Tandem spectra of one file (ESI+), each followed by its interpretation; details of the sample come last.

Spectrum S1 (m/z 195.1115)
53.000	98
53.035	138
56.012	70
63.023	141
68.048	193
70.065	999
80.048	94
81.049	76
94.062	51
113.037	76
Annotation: Fragments: 113.037 C9H5+, 80.048 C5H6N+, 70.065 C4H8N+, 68.048 C4H6N+, 63.023 C5H3+, 56.012 C2H2NO+. [M+H]+ of C10H14N2O2; probably O=C1C2CCCN2C(=O)C2CCCN12 or a near isomer. Estimated probability 0.71. Retention 57 s.
Structure candidates for C10H14N2O2 [M+H]+, most likely first: 71% O=C1C2CCCN2C(=O)C2CCCN12; 5% C=CCC1NC(=O)C2CCCN2C1=O; 24% something else

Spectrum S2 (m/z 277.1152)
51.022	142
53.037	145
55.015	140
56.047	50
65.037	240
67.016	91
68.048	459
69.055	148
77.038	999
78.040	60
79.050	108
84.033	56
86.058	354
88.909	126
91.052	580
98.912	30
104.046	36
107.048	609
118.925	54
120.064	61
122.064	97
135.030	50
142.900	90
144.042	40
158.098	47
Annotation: Tentatively cyclo(3-Hydroxy-Pro-Tyr), O=C1NC(Cc2ccc(O)cc2)C(=O)N2CC(O)CC12 or a related isomer (C14H16N2O4, [M+H]+). Estimated probability 0.61. Retention 50 s.
Structure candidates for C14H16N2O4 [M+H]+, most likely first: 61% cyclo(3-Hydroxy-Pro-Tyr), O=C1NC(Cc2ccc(O)cc2)C(=O)N2CC(O)CC12; 39% something else

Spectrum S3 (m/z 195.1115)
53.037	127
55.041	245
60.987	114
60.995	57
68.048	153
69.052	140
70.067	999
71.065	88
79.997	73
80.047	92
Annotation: Ion formula C10H15N2O2+; adduct and structure open. A better scan would help confirm this. Much of the strong signal is not assigned to this ion. Retention 56 s.

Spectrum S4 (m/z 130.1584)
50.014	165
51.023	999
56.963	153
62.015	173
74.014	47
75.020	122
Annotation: Ion formula C8H20N+; adduct and structure open. Retention 62 s.

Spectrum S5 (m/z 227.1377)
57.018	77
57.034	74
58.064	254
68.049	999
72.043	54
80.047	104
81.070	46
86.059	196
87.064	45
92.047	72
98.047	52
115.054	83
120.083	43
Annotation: Tentatively cyclo(L-Leu-L-4-Hyp), CC(C)CC1NC(=O)C2CC(O)CN2C1=O or a related isomer (C11H18N2O3, [M+H]+). Estimated probability 0.60. Retention 62 s.
Structure candidates for C11H18N2O3 [M+H]+, most likely first: 22% cyclo(L-Leu-L-4-Hyp), CC(C)CC1NC(=O)C2CC(O)CN2C1=O; 6% CC(C)CC1NC(=O)C2C(O)CCN2C1=O; 4% CCC(C)C1NC(=O)C2CC(O)CN2C1=O; 4% CCC(C)C1NC(=O)C2C(O)CCN2C1=O; 64% something else

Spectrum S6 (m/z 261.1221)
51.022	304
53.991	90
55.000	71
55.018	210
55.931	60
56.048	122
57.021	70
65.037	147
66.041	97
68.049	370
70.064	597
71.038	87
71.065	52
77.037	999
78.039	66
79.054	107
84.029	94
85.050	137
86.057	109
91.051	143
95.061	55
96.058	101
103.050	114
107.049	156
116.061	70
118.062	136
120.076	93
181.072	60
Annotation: Assigned ions: 107.049 C7H7O+, 77.037 C6H5+, 70.064 C4H8N+, 68.049 C4H6N+, 55.018 C3H3O+, 51.022 C4H3+. Tentatively cyclo(tyrosyl-prolyl), O=C1NC(Cc2ccc(O)cc2)C(=O)N2CCCC12 or a related isomer (C14H16N2O3, [M+H]+). Estimated probability 0.62. Retention 60 s.
Structure candidates for C14H16N2O3 [M+H]+, most likely first: 62% cyclo(tyrosyl-prolyl), O=C1NC(Cc2ccc(O)cc2)C(=O)N2CCCC12; 3% O=C1C2CCCN2C(=O)C(Cc2ccccc2)N1O (in silico); 35% something else

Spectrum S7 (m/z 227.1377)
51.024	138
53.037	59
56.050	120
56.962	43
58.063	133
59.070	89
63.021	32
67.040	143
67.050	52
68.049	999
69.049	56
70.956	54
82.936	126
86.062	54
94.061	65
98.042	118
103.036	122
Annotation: Tentatively cyclo(L-Leu-L-4-Hyp), CC(C)CC1NC(=O)C2CC(O)CN2C1=O or a related isomer (C11H18N2O3, [M+H]+). A better scan would help confirm this. Estimated probability 0.58. Retention 58 s.
Structure candidates for C11H18N2O3 [M+H]+, most likely first: 21% cyclo(L-Leu-L-4-Hyp), CC(C)CC1NC(=O)C2CC(O)CN2C1=O; 5% CC(C)CC1NC(=O)C2C(O)CCN2C1=O; 4% CCC(C)C1NC(=O)C2CC(O)CN2C1=O; 4% CCC(C)C1NC(=O)C2C(O)CCN2C1=O; 66% something else

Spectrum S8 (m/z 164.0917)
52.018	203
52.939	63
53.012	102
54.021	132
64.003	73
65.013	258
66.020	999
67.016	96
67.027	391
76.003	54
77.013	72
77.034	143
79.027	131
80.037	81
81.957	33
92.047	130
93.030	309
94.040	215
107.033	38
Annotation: Main product ions: 94.040 C4H4N3+, 67.027 C3H3N2+, 65.013 C3HN2+, 52.018 C3H2N+. [M+H]+ of C7H9N5, probably 6-dimethylaminopurine, CN(C)c1ncnc2nc[nH]c12. Estimated probability 0.86. Retention 36 s.
Structure candidates for C7H9N5 [M+H]+, most likely first: 86% 6-dimethylaminopurine, CN(C)c1ncnc2nc[nH]c12; 14% something else

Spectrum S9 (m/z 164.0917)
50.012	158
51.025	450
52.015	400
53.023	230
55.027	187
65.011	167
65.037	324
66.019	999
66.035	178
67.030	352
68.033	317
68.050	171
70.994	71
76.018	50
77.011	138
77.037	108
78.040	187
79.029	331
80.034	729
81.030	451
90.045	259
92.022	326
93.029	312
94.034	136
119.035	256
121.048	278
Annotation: Ion formula C7H10N5+; adduct and structure open. A better scan would help confirm this. Much of the strong signal is not assigned to this ion. Retention 40 s.

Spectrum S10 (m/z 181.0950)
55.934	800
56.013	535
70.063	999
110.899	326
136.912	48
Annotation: Ion formula C9H13N2O2+; adduct and structure open. A better scan would help confirm this. Estimated probability 0.94. Retention 39 s.

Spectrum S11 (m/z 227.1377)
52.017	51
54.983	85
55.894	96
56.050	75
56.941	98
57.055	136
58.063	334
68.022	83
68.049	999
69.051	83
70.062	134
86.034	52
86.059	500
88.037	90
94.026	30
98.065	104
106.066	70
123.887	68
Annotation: C11H19N2O3+; most likely C11H18N2O3 as [M+H]+. No structure assigned. A better scan would help confirm this. Estimated probability 0.91. Retention 60 s.
Structure candidates for C11H18N2O3 [M+H]+, most likely first: 9% CC(C)CC1NC(=O)C2C(O)CCN2C1=O; 8% cyclo(L-Leu-L-4-Hyp), CC(C)CC1NC(=O)C2CC(O)CN2C1=O; 6% CCC(C)C1NC(=O)C2C(O)CCN2C1=O; 3% CCC(C)C1NC(=O)C2CC(O)CN2C1=O; 74% something else

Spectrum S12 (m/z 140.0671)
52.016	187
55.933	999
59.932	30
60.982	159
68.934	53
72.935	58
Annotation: Ion formula C5H11NNaO2+; adduct and structure open. Another ion of the same compound would help confirm this. Much of the strong signal is not assigned to this ion. Retention 41 s.

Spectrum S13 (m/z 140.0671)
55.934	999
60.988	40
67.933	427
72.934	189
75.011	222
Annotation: Ion formula C5H11NNaO2+; adduct and structure open. Another ion of the same compound would help confirm this. Much of the strong signal is not assigned to this ion. Retention 37 s.

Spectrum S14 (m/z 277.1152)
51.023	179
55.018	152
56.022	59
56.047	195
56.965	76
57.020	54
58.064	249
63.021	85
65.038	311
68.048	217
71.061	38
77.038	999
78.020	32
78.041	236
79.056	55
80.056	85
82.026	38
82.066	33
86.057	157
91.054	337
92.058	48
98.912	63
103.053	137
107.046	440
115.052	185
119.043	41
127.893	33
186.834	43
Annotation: Main product ions: 107.046 C2H7N2O3+, 91.054 C7H7+, 77.038 C6H5+, 65.038 C5H5+. Tentatively cyclo(3-Hydroxy-Pro-Tyr), O=C1NC(Cc2ccc(O)cc2)C(=O)N2CC(O)CC12 or a related isomer (C14H16N2O4, [M+H]+). Likely class: Carboxylic acids and derivatives. Estimated probability 0.61. Retention 49 s.
Structure candidates for C14H16N2O4 [M+H]+, most likely first: 61% cyclo(3-Hydroxy-Pro-Tyr), O=C1NC(Cc2ccc(O)cc2)C(=O)N2CC(O)CC12; 39% something else

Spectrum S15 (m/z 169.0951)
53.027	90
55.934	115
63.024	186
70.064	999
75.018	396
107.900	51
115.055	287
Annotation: C8H13N2O2+; most likely C8H12N2O2 as [M+H]+. No structure assigned. A better scan would help confirm this. Estimated probability 0.83. Retention 42 s.

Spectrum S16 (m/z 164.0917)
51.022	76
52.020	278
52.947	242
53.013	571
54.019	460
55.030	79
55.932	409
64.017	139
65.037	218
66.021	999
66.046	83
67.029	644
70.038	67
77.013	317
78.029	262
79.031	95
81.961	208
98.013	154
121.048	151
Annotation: C7H10N5+; most likely C7H9N5 as [M+H]+. No structure assigned. Estimated probability 0.76. Retention 53 s.
Structure candidates, most likely first: 39% 6-dimethylaminopurine, CN(C)c1ncnc2nc[nH]c12 as [M+H]+; 6% 3,9-dimethyladenine, Cn1cnc2c(N)nc[n+](C)c21 as [M]+; 55% something else

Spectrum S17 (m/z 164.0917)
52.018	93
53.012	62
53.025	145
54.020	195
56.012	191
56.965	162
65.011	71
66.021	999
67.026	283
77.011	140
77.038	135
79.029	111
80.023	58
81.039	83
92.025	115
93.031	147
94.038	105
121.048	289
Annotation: [M+H]+ of C7H9N5, probably 6-dimethylaminopurine, CN(C)c1ncnc2nc[nH]c12. Estimated probability 0.77. Retention 38 s.
Structure candidates for C7H9N5 [M+H]+, most likely first: 77% 6-dimethylaminopurine, CN(C)c1ncnc2nc[nH]c12; 5% N,N-dimethylpurin-4-amine, CN(C)C12N=CN=CC1=NC=N2; 18% something else

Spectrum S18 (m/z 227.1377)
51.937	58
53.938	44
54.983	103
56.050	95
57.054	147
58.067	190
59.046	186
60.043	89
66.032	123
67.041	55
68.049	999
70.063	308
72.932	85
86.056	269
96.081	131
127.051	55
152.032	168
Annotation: Tentative composition C11H19N2O3+. Estimated probability 0.67. Retention 59 s.

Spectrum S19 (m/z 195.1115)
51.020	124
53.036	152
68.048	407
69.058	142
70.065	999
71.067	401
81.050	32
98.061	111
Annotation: [M+H]+ of C10H14N2O2; probably O=C1C2CCCN2C(=O)C2CCCN12 or a near isomer. Likely class: Carboxylic acids and derivatives. Estimated probability 0.73. Retention 56 s.
Structure candidates for C10H14N2O2 [M+H]+, most likely first: 73% O=C1C2CCCN2C(=O)C2CCCN12; 5% C=CCC1NC(=O)C2CCCN2C1=O; 22% something else

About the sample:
Species: Antarctic bacteria
Acquired on: Agilent QTOF
Medium: CGA
Project: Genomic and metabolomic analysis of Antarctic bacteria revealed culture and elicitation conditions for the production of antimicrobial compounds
